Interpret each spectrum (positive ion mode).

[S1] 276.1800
m/z 51.9066,9 58.9738,9 67.0550,13[C5H7+] 70.0258,37 70.0293,11[C3H4NO+] 81.0704,12[C6H9+ (C7H17NO5 lost)] 93.0702,12[C7H9+ (C6H17NO5 lost)] 109.0644,11[C7H9O+ (C6H17NO4 lost)] 118.0649,14[C8H8N+ (C5H18O5 lost)] 119.0726,12 121.0045,10 148.0277,9 176.1430,100[C12H18N+ (CH8O5 lost)] 189.9475,9.
Annotation: Tentative composition C13H26NO5+. This scan alone may not settle the call. Estimated probability 0.85. Elutes at 284 s.

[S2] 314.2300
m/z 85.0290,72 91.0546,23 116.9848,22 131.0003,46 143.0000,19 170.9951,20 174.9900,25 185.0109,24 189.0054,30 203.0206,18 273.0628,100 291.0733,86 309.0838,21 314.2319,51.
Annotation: Tentative composition C17H32NO4+. Much of the strong signal is not assigned to this ion. Elutes at 285 s.

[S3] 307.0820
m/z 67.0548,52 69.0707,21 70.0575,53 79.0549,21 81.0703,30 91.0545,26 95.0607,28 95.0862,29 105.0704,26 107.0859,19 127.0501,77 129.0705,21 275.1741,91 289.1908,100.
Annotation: Tentative composition C16H11N4O3+. This spectrum alone may not be enough to confirm it. Elutes at 285 s.

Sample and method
Organism: Papio
Instrument: Q Exactive
Preparation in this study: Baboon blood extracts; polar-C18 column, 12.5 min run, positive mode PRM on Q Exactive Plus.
Material: blood
Method: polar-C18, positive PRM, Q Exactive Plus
Study: Massive UTEP BB Pos PRM 04192019
Repository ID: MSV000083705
